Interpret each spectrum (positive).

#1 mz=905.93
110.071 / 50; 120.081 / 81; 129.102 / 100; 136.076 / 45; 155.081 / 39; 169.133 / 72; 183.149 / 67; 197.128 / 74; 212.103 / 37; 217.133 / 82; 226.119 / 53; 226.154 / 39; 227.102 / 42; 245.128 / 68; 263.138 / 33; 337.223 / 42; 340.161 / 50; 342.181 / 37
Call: Small ions: 169.133 C9H17N2O+, 155.081 C7H11N2O2+, 136.076 C8H10NO+, 129.102 C6H13N2O+, 120.081 C8H10N+. Formula: undetermined. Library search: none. It comes off at 218 s.

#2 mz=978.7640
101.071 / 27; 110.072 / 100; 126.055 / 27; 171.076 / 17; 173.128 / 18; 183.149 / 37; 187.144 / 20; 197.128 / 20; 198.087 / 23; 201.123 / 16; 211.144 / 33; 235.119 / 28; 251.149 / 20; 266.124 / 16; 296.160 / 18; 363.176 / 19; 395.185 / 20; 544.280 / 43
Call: Small ions: 171.076 C7H11N2O3+, 126.055 C6H8NO2+, 101.071 C4H9N2O+. Formula: undetermined. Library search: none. It comes off at 223 s.

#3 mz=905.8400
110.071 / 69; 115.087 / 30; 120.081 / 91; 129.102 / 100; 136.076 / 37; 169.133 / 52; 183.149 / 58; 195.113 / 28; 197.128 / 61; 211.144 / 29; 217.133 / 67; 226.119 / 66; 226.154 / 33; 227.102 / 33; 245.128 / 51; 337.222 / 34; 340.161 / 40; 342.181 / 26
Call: Small ions: 136.076 C8H10NO+, 129.102 C6H13N2O+, 120.081 C8H10N+, 115.087 C5H11N2O+, 110.071 C5H8N3+. Formula: undetermined. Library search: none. It comes off at 220 s.

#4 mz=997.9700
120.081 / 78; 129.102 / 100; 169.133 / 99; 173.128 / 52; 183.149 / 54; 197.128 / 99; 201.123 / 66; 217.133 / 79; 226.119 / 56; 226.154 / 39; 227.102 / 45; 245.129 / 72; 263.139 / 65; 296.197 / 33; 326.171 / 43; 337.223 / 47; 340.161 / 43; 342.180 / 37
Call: Small ions: 173.128 C8H17N2O2+, 169.133 C9H17N2O+, 129.102 C6H13N2O+, 120.081 C8H10N+. Formula: undetermined. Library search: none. It comes off at 222 s.

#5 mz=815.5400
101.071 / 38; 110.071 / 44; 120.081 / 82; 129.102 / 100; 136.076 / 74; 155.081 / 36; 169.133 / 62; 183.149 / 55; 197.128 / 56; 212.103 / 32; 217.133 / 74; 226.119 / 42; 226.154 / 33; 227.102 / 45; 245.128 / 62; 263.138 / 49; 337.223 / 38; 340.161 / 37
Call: Small ions: 169.133 C9H17N2O+, 155.081 C7H11N2O2+, 136.076 C8H10NO+, 129.102 C6H13N2O+, 120.081 C8H10N+, 101.071 C4H9N2O+. Formula: undetermined. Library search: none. It comes off at 220 s.

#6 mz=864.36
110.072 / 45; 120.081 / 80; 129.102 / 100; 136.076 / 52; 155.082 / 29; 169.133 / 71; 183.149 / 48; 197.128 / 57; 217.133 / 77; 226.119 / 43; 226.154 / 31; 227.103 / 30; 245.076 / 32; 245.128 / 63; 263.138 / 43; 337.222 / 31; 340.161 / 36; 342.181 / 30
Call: Small ions: 169.133 C9H17N2O+, 155.082 C7H11N2O2+, 136.076 C8H10NO+, 129.102 C6H13N2O+, 120.081 C8H10N+. Formula: undetermined. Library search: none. It comes off at 221 s.

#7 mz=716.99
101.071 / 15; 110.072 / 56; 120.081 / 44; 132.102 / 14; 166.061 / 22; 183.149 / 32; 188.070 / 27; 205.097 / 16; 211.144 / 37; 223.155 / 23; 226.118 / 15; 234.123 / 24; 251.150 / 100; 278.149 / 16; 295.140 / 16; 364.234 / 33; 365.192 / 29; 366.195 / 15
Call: Small ions: 132.102 C6H14NO2+, 120.081 C8H10N+, 101.071 C4H9N2O+. Formula: undetermined. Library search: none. It comes off at 223 s.

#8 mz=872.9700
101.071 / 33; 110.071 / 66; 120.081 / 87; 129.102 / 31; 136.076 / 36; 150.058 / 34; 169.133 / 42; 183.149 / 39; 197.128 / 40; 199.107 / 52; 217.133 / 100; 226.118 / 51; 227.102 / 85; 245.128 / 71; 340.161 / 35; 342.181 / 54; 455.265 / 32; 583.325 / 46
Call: Small ions: 169.133 C9H17N2O+, 136.076 C8H10NO+, 129.102 C6H13N2O+, 120.081 C8H10N+, 101.071 C4H9N2O+. Formula: undetermined. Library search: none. It comes off at 224 s.

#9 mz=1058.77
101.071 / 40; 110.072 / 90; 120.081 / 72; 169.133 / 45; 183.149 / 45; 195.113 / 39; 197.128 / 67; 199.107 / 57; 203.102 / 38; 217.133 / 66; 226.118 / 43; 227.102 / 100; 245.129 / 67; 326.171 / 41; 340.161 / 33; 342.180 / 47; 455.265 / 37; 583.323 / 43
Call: Small ions: 120.081 C8H10N+, 101.071 C4H9N2O+. Formula: undetermined. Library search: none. It comes off at 223 s.

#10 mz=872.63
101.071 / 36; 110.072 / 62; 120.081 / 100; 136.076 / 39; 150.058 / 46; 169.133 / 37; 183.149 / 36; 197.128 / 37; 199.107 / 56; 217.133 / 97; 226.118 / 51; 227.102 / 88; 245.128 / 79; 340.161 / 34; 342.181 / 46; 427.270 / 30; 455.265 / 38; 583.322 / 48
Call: Small ions: 169.133 C9H17N2O+, 136.076 C8H10NO+, 120.081 C8H10N+, 101.071 C4H9N2O+. Formula: undetermined. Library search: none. It comes off at 224 s.

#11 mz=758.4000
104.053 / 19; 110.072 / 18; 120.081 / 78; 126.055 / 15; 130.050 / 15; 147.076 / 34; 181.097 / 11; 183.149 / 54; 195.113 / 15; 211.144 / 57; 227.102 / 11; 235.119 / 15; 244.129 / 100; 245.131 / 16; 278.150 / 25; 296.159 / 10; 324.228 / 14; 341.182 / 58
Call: Small ions: 147.076 C5H11N2O3+, 130.050 C5H8NO3+, 126.055 C6H8NO2+, 120.081 C8H10N+. Formula: undetermined. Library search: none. It comes off at 220 s.

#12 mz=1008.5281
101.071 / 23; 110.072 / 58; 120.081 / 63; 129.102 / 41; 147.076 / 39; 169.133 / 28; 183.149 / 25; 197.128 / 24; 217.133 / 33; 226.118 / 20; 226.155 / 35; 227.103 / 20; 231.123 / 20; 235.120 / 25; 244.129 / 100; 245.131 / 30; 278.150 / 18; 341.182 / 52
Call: Small ions: 147.076 C5H11N2O3+, 129.102 C6H13N2O+, 120.081 C8H10N+, 101.071 C4H9N2O+. Formula: undetermined. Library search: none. It comes off at 221 s.

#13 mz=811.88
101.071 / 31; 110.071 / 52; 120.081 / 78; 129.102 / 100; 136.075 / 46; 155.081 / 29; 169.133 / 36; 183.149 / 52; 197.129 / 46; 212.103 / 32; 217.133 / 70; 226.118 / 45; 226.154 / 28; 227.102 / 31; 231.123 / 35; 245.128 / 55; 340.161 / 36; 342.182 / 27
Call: Small ions: 136.075 C8H10NO+, 129.102 C6H13N2O+, 120.081 C8H10N+, 110.071 C5H8N3+, 101.071 C4H9N2O+. Formula: undetermined. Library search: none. It comes off at 217 s.

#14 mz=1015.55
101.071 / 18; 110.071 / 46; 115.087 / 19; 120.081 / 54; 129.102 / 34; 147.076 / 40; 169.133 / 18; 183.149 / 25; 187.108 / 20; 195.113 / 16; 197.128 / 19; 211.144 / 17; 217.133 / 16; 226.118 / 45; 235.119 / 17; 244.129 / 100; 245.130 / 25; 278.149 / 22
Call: Small ions: 147.076 C5H11N2O3+, 129.102 C6H13N2O+, 120.081 C8H10N+, 115.087 C5H11N2O+, 101.071 C4H9N2O+. Formula: undetermined. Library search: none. It comes off at 220 s.

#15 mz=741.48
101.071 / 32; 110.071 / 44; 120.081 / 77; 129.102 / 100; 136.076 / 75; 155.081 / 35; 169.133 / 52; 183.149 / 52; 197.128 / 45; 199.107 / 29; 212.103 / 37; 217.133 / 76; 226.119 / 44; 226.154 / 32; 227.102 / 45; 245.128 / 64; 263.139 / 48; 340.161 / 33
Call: Small ions: 169.133 C9H17N2O+, 155.081 C7H11N2O2+, 136.076 C8H10NO+, 129.102 C6H13N2O+, 120.081 C8H10N+, 101.071 C4H9N2O+. Formula: undetermined. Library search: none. It comes off at 218 s.

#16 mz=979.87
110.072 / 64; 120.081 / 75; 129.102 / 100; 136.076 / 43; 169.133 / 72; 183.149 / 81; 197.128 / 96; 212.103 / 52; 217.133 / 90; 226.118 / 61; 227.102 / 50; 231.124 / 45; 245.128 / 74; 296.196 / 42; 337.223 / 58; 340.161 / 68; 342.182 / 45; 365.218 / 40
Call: Small ions: 169.133 C9H17N2O+, 136.076 C8H10NO+, 129.102 C6H13N2O+, 120.081 C8H10N+. Formula: undetermined. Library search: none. It comes off at 218 s.

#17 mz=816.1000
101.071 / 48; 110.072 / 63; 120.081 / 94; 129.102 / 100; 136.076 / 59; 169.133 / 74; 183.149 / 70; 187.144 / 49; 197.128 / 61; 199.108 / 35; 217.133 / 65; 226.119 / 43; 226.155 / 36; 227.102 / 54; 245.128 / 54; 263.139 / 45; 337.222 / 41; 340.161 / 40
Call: Small ions: 169.133 C9H17N2O+, 136.076 C8H10NO+, 129.102 C6H13N2O+, 120.081 C8H10N+, 101.071 C4H9N2O+. Formula: undetermined. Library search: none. It comes off at 221 s.

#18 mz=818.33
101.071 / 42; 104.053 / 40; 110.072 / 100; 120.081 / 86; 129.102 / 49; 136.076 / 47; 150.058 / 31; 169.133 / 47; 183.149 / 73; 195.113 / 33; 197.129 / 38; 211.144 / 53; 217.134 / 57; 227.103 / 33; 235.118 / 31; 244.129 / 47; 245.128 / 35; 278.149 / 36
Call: Small ions: 169.133 C9H17N2O+, 136.076 C8H10NO+, 129.102 C6H13N2O+, 120.081 C8H10N+, 101.071 C4H9N2O+. Formula: undetermined. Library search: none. It comes off at 219 s.

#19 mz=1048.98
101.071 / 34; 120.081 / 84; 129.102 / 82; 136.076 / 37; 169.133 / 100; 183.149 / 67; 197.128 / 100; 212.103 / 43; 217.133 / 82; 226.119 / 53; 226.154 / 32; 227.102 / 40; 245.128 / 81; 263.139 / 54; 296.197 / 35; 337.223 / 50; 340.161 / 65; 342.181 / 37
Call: Small ions: 169.133 C9H17N2O+, 136.076 C8H10NO+, 129.102 C6H13N2O+, 120.081 C8H10N+, 101.071 C4H9N2O+. Formula: undetermined. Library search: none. It comes off at 219 s.

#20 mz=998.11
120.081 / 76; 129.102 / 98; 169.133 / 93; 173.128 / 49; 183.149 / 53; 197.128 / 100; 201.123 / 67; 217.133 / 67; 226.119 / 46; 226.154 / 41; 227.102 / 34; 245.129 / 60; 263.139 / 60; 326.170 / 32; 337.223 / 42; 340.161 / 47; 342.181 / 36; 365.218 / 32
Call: Small ions: 173.128 C8H17N2O2+, 169.133 C9H17N2O+, 129.102 C6H13N2O+, 120.081 C8H10N+. Formula: undetermined. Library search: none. It comes off at 221 s.

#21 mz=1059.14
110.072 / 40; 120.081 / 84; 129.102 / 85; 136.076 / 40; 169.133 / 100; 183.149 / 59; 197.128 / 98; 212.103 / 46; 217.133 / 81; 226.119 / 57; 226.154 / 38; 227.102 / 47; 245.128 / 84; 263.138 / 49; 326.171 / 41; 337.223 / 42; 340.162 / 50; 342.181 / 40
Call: Small ions: 136.076 C8H10NO+, 129.102 C6H13N2O+, 120.081 C8H10N+. Formula: undetermined. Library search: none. It comes off at 221 s.

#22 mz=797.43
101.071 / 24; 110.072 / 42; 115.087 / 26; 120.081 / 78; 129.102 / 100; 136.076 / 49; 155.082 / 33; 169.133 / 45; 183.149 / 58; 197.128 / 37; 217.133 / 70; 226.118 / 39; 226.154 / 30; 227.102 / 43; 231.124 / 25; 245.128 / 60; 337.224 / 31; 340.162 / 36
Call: Small ions: 169.133 C9H17N2O+, 155.082 C7H11N2O2+, 136.076 C8H10NO+, 129.102 C6H13N2O+, 120.081 C8H10N+, 115.087 C5H11N2O+, 101.071 C4H9N2O+. Formula: undetermined. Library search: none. It comes off at 219 s.

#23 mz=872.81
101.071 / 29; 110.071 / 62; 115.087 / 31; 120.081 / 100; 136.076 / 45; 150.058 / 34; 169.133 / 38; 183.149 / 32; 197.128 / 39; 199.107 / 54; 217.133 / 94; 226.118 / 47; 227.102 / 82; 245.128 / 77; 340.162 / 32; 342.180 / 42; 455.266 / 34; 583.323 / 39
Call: Small ions: 169.133 C9H17N2O+, 136.076 C8H10NO+, 120.081 C8H10N+, 115.087 C5H11N2O+, 101.071 C4H9N2O+. Formula: undetermined. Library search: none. It comes off at 224 s.

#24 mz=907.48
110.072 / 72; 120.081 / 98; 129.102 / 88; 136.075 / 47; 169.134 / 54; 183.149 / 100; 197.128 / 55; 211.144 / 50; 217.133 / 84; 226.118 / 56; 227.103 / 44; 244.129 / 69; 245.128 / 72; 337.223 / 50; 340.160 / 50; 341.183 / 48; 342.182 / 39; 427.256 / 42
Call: Small ions: 169.134 C9H17N2O+, 129.102 C6H13N2O+, 120.081 C8H10N+. Formula: undetermined. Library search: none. It comes off at 217 s.

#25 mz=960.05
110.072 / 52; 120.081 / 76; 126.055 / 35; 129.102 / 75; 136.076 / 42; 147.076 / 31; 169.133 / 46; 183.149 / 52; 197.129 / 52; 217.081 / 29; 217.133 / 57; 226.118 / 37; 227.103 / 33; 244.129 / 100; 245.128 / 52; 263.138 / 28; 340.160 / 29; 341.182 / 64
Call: Small ions: 169.133 C9H17N2O+, 147.076 C5H11N2O3+, 136.076 C8H10NO+, 129.102 C6H13N2O+, 126.055 C6H8NO2+, 120.081 C8H10N+. Formula: undetermined. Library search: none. It comes off at 220 s.

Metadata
Listed for the study as a whole: Homo sapiens, Felis catus
Instrument: qExactive
This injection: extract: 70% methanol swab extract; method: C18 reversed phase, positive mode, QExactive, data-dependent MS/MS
Study: Fermentation Festival Samples GNPS
Tags: Fermentation
